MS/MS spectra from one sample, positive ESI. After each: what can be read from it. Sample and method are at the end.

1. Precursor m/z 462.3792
• 81.070 → 5.5 <C6H9+>;
• 89.060 → 12.7;
• 93.070 → 8.0 <C7H9+>;
• 95.086 → 8.1 <C7H11+>;
• 105.070 → 8.8 <C8H9+>;
• 107.085 → 7.2 <C8H11+>;
• 119.086 → 6.4 <C9H11+>;
• 131.086 → 17.8 <C10H11+>;
• 145.101 → 24.2 <C11H13+>;
• 145.122 → 6.0 <C8H17O2+>;
• 159.117 → 9.7 <C12H15+>;
• 161.133 → 26.4 <C12H17+>;
• 187.148 → 100.0 <C14H19+>;
• 189.164 → 4.7 <C14H21+>;
• 204.175 → 5.2 <C14H22N+>;
• 219.174 → 15.2 <C15H23O+>;
• 236.201 → 19.5 <C15H26NO+>
Annotation: Best ion formula, uncertain: C25H52NO6+. This scan alone may not settle the call. (p = 0.71). tR 11.2 min.

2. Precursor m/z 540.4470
• 85.101 → 3.2;
• 87.044 → 3.8;
• 89.060 → 100.0;
• 133.086 → 77.1;
• 177.112 → 16.7;
• 239.149 → 3.7;
• 283.176 → 3.2;
• 327.202 → 37.6 <C14H31O8+>
Annotation: [M+NH4]+ of C28H58O8; a weak lead is CCCCCCCCCCCCCCOCCOCCOCCOCCOCCOCCOCCO or something close to it. Class: Organooxygen compounds. (p = 0.60). tR 11.4 min.
Structure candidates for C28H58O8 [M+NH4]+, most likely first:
  CCCCCCCCCCCCCCOCCOCCOCCOCCOCCOCCOCCO: 0.60
  other: 0.40

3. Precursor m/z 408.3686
• 85.101 → 13.0 <C6H13+>;
• 87.044 → 5.2 <C4H7O2+>;
• 89.060 → 100.0;
• 107.070 → 5.5 <C4H11O3+>;
• 131.107 → 8.6 <C7H15O2+>;
• 133.086 → 27.6;
• 151.097 → 5.1 <C6H15O4+>;
• 177.112 → 4.6;
• 195.123 → 61.0 <C8H19O5+>;
• 257.248 → 7.1;
• 315.289 → 5.5 <C19H39O3+ (C3H11NO2 lost)>;
• 391.342 → 6.9 <C22H47O5+ (NH3 lost)>
Annotation: [M+NH4]+ of C22H46O5; a weak lead is 2-[2-[2-(2-tetradecoxyethoxy)ethoxy]ethoxy]ethanol, CCCCCCCCCCCCCCOCCOCCOCCOCCO or something close to it. Class: Organooxygen compounds. (p = 0.63). tR 11.4 min.
Structure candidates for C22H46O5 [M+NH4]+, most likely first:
  2-[2-[2-(2-tetradecoxyethoxy)ethoxy]ethoxy]ethanol, CCCCCCCCCCCCCCOCCOCCOCCOCCO: 0.63
  other: 0.37

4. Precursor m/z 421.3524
• 81.070 → 5.3 <C6H9+>;
• 83.086 → 8.1 <C6H11+>;
• 85.101 → 54.4 <C6H13+>;
• 87.044 → 8.7 <C4H7O2+>;
• 87.081 → 7.6 <C5H11O+>;
• 89.060 → 100.0;
• 93.070 → 4.6 <C7H9+>;
• 95.085 → 4.6 <C7H11+>;
• 97.101 → 3.7;
• 103.075 → 12.3 <C5H11O2+>;
• 119.086 → 7.6 <C9H11+>;
• 129.018 → 3.2;
• 131.107 → 15.6 <C7H15O2+>;
• 133.101 → 3.9;
• 205.120 → 9.9;
• 229.217 → 6.7 <C14H29O2+ (C9H20O4 lost)>;
• 287.258 → 4.1 <C17H35O3+ (C6H14O3 lost)>;
• 333.240 → 45.6;
• 403.305 → 5.5
Annotation: C23H49O6+; most likely C23H48O6 as [M+H]+. No structure assigned. Class: Organooxygen compounds. (p = 0.84). tR 11.1 min.

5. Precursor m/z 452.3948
• 83.086 → 8.9 <C6H11+>;
• 85.101 → 87.9 <C6H13+>;
• 87.044 → 7.1 <C4H7O2+>;
• 87.081 → 14.6 <C5H11O+>;
• 89.060 → 100.0;
• 93.070 → 6.8 <C7H9+>;
• 97.101 → 14.2 <C7H13+>;
• 99.117 → 12.0 <C7H15+>;
• 103.075 → 25.3 <C5H11O2+>;
• 111.117 → 11.6 <C8H15+>;
• 113.133 → 4.6 <C8H17+>;
• 117.091 → 19.3 <C6H13O2+>;
• 119.085 → 4.9 <C9H11+>;
• 133.086 → 29.6;
• 145.101 → 4.5 <C11H13+>;
• 145.123 → 5.5 <C8H17O2+>;
• 151.097 → 26.1 <C6H15O4+>;
• 156.102 → 7.9 <C8H14NO2+>;
• 161.133 → 5.0 <C12H17+>;
• 175.133 → 4.9 <C9H19O3+>;
• 187.148 → 14.6 <C14H19+>;
• 191.128 → 5.2 <C9H19O4+>;
• 213.222 → 7.5 <C14H29O+>;
• 243.232 → 31.7 <C15H31O2+>;
• 257.248 → 8.2;
• 301.274 → 23.4;
• 319.285 → 11.3 <C18H39O4+ (C6H15NO2 lost)>;
• 435.368 → 17.2 <C24H51O6+ (NH3 lost)>
Annotation: [M+NH4]+ of C24H50O6; a weak lead is CCCCCCCCCCCCCCOCCOCCOCCOCCOCCO or something close to it. Class: Organooxygen compounds. (p = 0.52). tR 11.3 min.

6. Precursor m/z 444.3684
• 91.054 → 4.3 <C7H7+>;
• 93.070 → 77.3 <C7H9+>;
• 111.117 → 39.7 <C8H15+>;
• 129.127 → 6.0 <C8H17O+>;
• 133.101 → 88.6 <C10H13+>;
• 151.112 → 100.0 <C10H15O+>;
• 196.170 → 7.3 <C12H22NO+>;
• 199.169 → 15.7 <C12H23O2+>
Annotation: The ion is C25H50NO5+. This scan alone may not settle the call. (p = 0.98). tR 11.1 min.

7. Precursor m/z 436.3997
• 81.070 → 9.7 <C6H9+>;
• 85.101 → 19.1 <C6H13+>;
• 87.044 → 10.6 <C4H7O2+>;
• 89.060 → 100.0;
• 93.070 → 13.0 <C7H9+>;
• 95.086 → 9.5 <C7H11+>;
• 97.101 → 5.8 <C7H13+>;
• 103.075 → 7.1 <C5H11O2+>;
• 107.070 → 5.2 <C4H11O3+>;
• 107.085 → 4.1 <C8H11+>;
• 109.101 → 12.0 <C8H13+>;
• 111.117 → 6.2 <C8H15+>;
• 119.085 → 7.4 <C9H11+>;
• 131.107 → 14.4 <C7H15O2+>;
• 133.086 → 12.2;
• 133.101 → 9.2 <C10H13+>;
• 137.096 → 4.0 <C9H13O+>;
• 151.112 → 6.1 <C10H15O+>;
• 154.123 → 53.0 <C9H16NO+>;
• 155.126 → 22.7;
• 171.150 → 27.3;
• 172.153 → 10.5;
• 195.123 → 38.1 <C8H19O5+>;
• 257.248 → 16.7;
• 271.265 → 5.4;
• 315.289 → 11.8;
• 391.342 → 30.1 <C22H47O5+ (C2H7N lost)>;
• 436.399 → 12.3 <C24H54NO5+ (precursor)>
Annotation: Best ion formula, uncertain: C24H54NO5+. (p = 0.79). tR 11.4 min.

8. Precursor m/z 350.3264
• 85.101 → 39.2 <C6H13+>;
• 87.044 → 9.9 <C4H7O2+>;
• 89.060 → 100.0;
• 93.070 → 5.9 <C7H9+>;
• 97.101 → 3.6;
• 107.070 → 7.5 <C4H11O3+>;
• 131.107 → 5.1 <C7H15O2+>;
• 133.086 → 18.1;
• 133.101 → 5.0 <C10H13+>;
• 151.097 → 87.8 <C6H15O4+ (C13H29N lost)>;
• 163.133 → 5.1 <C8H19O3+ (C11H25NO lost)>;
• 229.217 → 4.3;
• 333.300 → 17.9 <C19H41O4+ (NH3 lost)>
Annotation: [M+NH4]+ of C19H40O4; a weak lead is 2-[2-(2-tridecoxyethoxy)ethoxy]ethanol, CCCCCCCCCCCCCOCCOCCOCCO or something close to it. Class: Organooxygen compounds. (p = 0.55). tR 11.0 min.
Structure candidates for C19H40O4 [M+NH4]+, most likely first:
  2-[2-(2-tridecoxyethoxy)ethoxy]ethanol, CCCCCCCCCCCCCOCCOCCOCCO: 0.55
  other: 0.45

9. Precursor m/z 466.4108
• 81.070 → 29.3 <C6H9+>;
• 83.086 → 19.7 <C6H11+>;
• 85.101 → 49.7 <C6H13+>;
• 87.044 → 27.2 <C4H7O2+>;
• 89.060 → 100.0;
• 93.070 → 58.8 <C7H9+>;
• 95.086 → 42.9 <C7H11+>;
• 97.101 → 27.0 <C7H13+>;
• 101.060 → 15.9 <C5H9O2+>;
• 107.085 → 21.7 <C8H11+>;
• 109.101 → 38.2 <C8H13+>;
• 111.117 → 16.1 <C8H15+>;
• 119.086 → 19.7 <C9H11+>;
• 123.117 → 20.9 <C9H15+>;
• 133.086 → 45.0;
• 133.101 → 83.0 <C10H13+>;
• 151.112 → 65.2 <C10H15O+>;
• 177.112 → 20.8;
• 195.122 → 24.9 <C8H19O5+>;
• 209.154 → 19.2 <C13H21O2+>;
• 239.149 → 28.9 <C10H23O6+>;
• 245.228 → 33.3;
• 255.232 → 56.2 <C16H31O2+>;
• 263.236 → 37.3;
• 280.264 → 32.2;
• 298.274 → 38.1;
• 421.353 → 48.7 <C23H49O6+ (C2H7N lost)>;
• 466.404 → 28.0
Annotation: [M+NH4]+ of C25H52O6; a weak lead is CCCCCCCCCCCCCCCOCCOCCOCCOCCOCCO or something close to it. This scan alone may not settle the call. (p = 0.51). tR 11.2 min.
Structure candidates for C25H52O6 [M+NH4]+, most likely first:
  CCCCCCCCCCCCCCCOCCOCCOCCOCCOCCO: 0.24
  other: 0.76

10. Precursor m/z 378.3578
• 83.086 → 4.0;
• 85.101 → 35.1 <C6H13+>;
• 86.105 → 9.4;
• 87.044 → 10.3 <C4H7O2+>;
• 87.081 → 4.0;
• 89.060 → 100.0;
• 90.063 → 12.9;
• 97.101 → 6.8 <C7H13+>;
• 103.075 → 6.2 <C5H11O2+>;
• 111.117 → 3.1;
• 129.018 → 12.7;
• 131.107 → 11.6 <C7H15O2+>;
• 133.086 → 5.6;
• 147.102 → 5.9 <C7H15O3+>;
• 151.097 → 7.1 <C6H15O4+>;
• 185.081 → 7.9;
• 257.248 → 8.3;
• 315.289 → 3.7;
• 329.211 → 4.5;
• 333.300 → 11.3 <C19H41O4+ (C2H7N lost)>
Annotation: [M+NH4]+ of C21H44O4; a weak lead is 2-[2-(2-pentadecoxyethoxy)ethoxy]ethanol, CCCCCCCCCCCCCCCOCCOCCOCCO or something close to it. Class: Organooxygen compounds. (p = 0.51). tR 11.2 min.
Structure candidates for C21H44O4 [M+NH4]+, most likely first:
  2-[2-(2-pentadecoxyethoxy)ethoxy]ethanol, CCCCCCCCCCCCCCCOCCOCCOCCO: 0.28
  other: 0.72

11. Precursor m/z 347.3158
• 81.070 → 3.5;
• 83.086 → 8.5 <C6H11+>;
• 85.101 → 100.0 <C6H13+>;
• 87.081 → 24.8 <C5H11O+>;
• 89.060 → 19.7;
• 95.086 → 3.0;
• 97.101 → 16.4 <C7H13+>;
• 99.117 → 7.4 <C7H15+>;
• 103.075 → 35.6 <C5H11O2+>;
• 111.117 → 8.3 <C8H15+>;
• 113.133 → 4.6 <C8H17+>;
• 151.097 → 11.1 <C6H15O4+ (C14H28 lost)>;
• 271.264 → 5.6 <C17H35O2+ (C3H8O2 lost)>;
• 297.257 → 3.6
Annotation: C20H43O4+; most likely C20H42O4 as [M+H]+. No structure assigned. Class: Organooxygen compounds. (p = 0.97). tR 11.4 min.
Structure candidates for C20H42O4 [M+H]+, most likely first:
  2-[2-(2-tetradecoxyethoxy)ethoxy]ethanol, CCCCCCCCCCCCCCOCCOCCOCCO: 0.16
  CCCCCCCCCCCCOCCOCC(C)OCC(C)O (in silico): 0.05
  other: 0.79

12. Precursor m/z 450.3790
• 89.060 → 5.9;
• 91.054 → 10.0 <C7H7+>;
• 93.070 → 12.7 <C7H9+>;
• 119.086 → 100.0 <C9H11+>;
• 125.096 → 5.2 <C8H13O+>;
• 133.101 → 10.0 <C10H13+>;
• 136.112 → 10.7;
• 137.096 → 3.1;
• 151.112 → 28.9 <C10H15O+>;
• 168.138 → 6.9 <C10H18NO+>;
• 183.138 → 3.2
Annotation: C24H52NO6+; most likely C24H48O6 as [M+NH4]+. No structure assigned. Class: Fatty Acyls. This scan alone may not settle the call. (p = 0.91). tR 11.4 min.
Structure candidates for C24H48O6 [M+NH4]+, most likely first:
  2-[2-[2-(2-hydroxyethoxy)ethoxy]ethoxy]ethyl hexadecanoate, CCCCCCCCCCCCCCCC(=O)OCCOCCOCCOCCO: 0.42
  other: 0.58

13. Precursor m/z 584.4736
• 83.086 → 6.5 <C6H11+>;
• 85.101 → 52.5 <C6H13+>;
• 87.044 → 11.8 <C4H7O2+>;
• 89.060 → 100.0 <C4H9O2+>;
• 93.070 → 9.1 <C7H9+>;
• 97.101 → 10.9 <C7H13+>;
• 99.117 → 6.3 <C7H15+>;
• 103.075 → 4.3 <C5H11O2+>;
• 111.117 → 10.3 <C8H15+>;
• 113.132 → 4.2 <C8H17+>;
• 117.091 → 19.9 <C6H13O2+>;
• 119.086 → 5.7 <C9H11+>;
• 131.107 → 7.8 <C7H15O2+>;
• 133.086 → 22.8 <C6H13O3+>;
• 133.101 → 7.5 <C10H13+>;
• 151.112 → 6.9 <C10H15O+>;
• 161.117 → 3.1;
• 169.195 → 3.7;
• 175.133 → 4.0 <C9H19O3+>;
• 177.112 → 9.8 <C8H17O4+>;
• 213.221 → 7.9 <C14H29O+>;
• 257.248 → 17.9 <C16H33O2+>;
• 301.274 → 15.6 <C18H37O3+>
Annotation: [M+NH4]+ of C30H62O9; a weak lead is CCCCCCCCOCCOCCOCCOCCOCCOCCOCCOCCOCCCCCC or something close to it. Class: Organooxygen compounds. (p = 0.52). tR 11.3 min.

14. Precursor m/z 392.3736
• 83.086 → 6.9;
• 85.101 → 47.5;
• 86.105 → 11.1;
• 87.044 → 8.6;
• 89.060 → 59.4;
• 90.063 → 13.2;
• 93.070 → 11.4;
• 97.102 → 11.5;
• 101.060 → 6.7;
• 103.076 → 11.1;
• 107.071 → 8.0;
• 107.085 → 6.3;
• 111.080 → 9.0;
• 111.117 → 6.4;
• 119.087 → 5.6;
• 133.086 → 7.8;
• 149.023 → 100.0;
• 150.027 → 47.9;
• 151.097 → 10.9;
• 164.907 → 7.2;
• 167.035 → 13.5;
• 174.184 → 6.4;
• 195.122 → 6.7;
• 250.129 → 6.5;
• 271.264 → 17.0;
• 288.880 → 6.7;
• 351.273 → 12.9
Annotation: Best ion formula, uncertain: C22H50NO4+. tR 11.4 min.

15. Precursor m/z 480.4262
• 81.070 → 23.2 <C6H9+>;
• 83.086 → 11.4 <C6H11+>;
• 85.101 → 60.8 <C6H13+>;
• 87.044 → 20.4 <C4H7O2+>;
• 89.060 → 100.0;
• 93.070 → 31.5 <C7H9+>;
• 95.086 → 19.0 <C7H11+>;
• 97.101 → 20.2 <C7H13+>;
• 99.117 → 11.8 <C7H15+>;
• 107.086 → 12.3 <C8H11+>;
• 109.101 → 13.1 <C8H13+>;
• 111.117 → 25.0 <C8H15+>;
• 117.091 → 11.0 <C6H13O2+>;
• 119.086 → 24.3 <C9H11+>;
• 121.101 → 11.7 <C9H13+>;
• 131.107 → 14.1 <C7H15O2+>;
• 133.086 → 26.1;
• 133.101 → 35.5 <C10H13+>;
• 141.127 → 15.0 <C9H17O+>;
• 151.112 → 26.3 <C10H15O+>;
• 213.222 → 14.0 <C14H29O+>;
• 239.149 → 35.1 <C10H23O6+>;
• 257.247 → 16.8 <C16H33O2+>;
• 263.143 → 13.5;
• 269.248 → 15.9;
• 301.273 → 33.3;
• 435.370 → 31.8;
• 480.428 → 11.4 <C26H58NO6+ (precursor)>
Annotation: C26H58NO6+; most likely C26H54O6 as [M+NH4]+. No structure assigned. (p = 0.74). tR 11.3 min.

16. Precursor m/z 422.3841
• 83.086 → 4.7 <C6H11+>;
• 85.101 → 28.0 <C6H13+>;
• 87.044 → 3.6;
• 87.081 → 8.8 <C5H11O+>;
• 89.060 → 40.3;
• 95.086 → 3.1;
• 97.101 → 3.5;
• 99.117 → 3.7;
• 103.075 → 13.8 <C5H11O2+>;
• 133.086 → 17.9;
• 140.107 → 3.9;
• 141.164 → 3.7;
• 158.118 → 4.1 <C8H16NO2+>;
• 177.112 → 3.6;
• 185.190 → 3.4;
• 195.123 → 48.3 <C8H19O5+>;
• 243.232 → 22.5;
• 255.232 → 100.0;
• 301.274 → 7.0;
• 377.327 → 19.6 <C21H45O5+ (C2H7N lost)>;
• 422.386 → 4.5 <C23H52NO5+ (precursor)>
Annotation: C23H52NO5+; most likely C23H48O5 as [M+NH4]+. No structure assigned. (p = 0.76). tR 11.1 min.
Structure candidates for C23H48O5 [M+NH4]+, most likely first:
  2-[2-[2-(2-pentadecoxyethoxy)ethoxy]ethoxy]ethanol, CCCCCCCCCCCCCCCOCCOCCOCCOCCO: 0.18
  other: 0.82

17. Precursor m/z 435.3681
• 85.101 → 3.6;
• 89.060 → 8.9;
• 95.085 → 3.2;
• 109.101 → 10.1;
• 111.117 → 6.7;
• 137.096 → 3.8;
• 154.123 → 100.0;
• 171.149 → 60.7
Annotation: The ion is C24H51O6+. This ion alone may not settle the call. Some main peaks are unassigned, so the spectrum may be mixed. tR 11.4 min.

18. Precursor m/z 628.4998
• 87.044 → 7.4 <C4H7O2+>;
• 89.060 → 100.0 <C4H9O2+>;
• 119.086 → 4.0;
• 133.086 → 74.3 <C6H13O3+>;
• 177.112 → 20.1 <C8H17O4+>;
• 221.139 → 3.1;
• 415.254 → 20.3 <C18H39O10+>
Annotation: [M+NH4]+ of C32H66O10; a weak lead is CCCCCCCCCCCCCCOCCOCCOCCOCCOCCOCCOCCOCCOCCO or something close to it. Class: Organooxygen compounds. (p = 0.65). tR 11.3 min.
Structure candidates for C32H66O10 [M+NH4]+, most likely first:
  CCCCCCCCCCCCCCOCCOCCOCCOCCOCCOCCOCCOCCOCCO: 0.65
  other: 0.35

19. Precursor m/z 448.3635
• 91.054 → 8.7 <C7H7+>;
• 93.070 → 3.5;
• 111.117 → 36.0 <C8H15+>;
• 119.086 → 100.0 <C9H11+>;
• 125.096 → 3.7;
• 136.112 → 11.3;
• 151.112 → 22.9 <C10H15O+>;
• 168.138 → 5.7 <C10H18NO+>;
• 199.169 → 17.4 <C12H23O2+>
Annotation: Best ion formula, uncertain: C24H50NO6+. This scan alone may not settle the call. (p = 0.87). tR 11.4 min.

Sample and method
Source given for the study: environmental samples
Mass spectrometer: Q Exactive
Study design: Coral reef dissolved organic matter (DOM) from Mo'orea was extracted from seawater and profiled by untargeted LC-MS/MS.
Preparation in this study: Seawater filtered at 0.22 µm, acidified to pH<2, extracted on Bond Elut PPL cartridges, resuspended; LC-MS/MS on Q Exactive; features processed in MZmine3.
Method: Q Exactive LC-MS/MS, PPL extract
Material: seawater DOM (PPL extract)
Setting: coral reef, Mo'orea
Study: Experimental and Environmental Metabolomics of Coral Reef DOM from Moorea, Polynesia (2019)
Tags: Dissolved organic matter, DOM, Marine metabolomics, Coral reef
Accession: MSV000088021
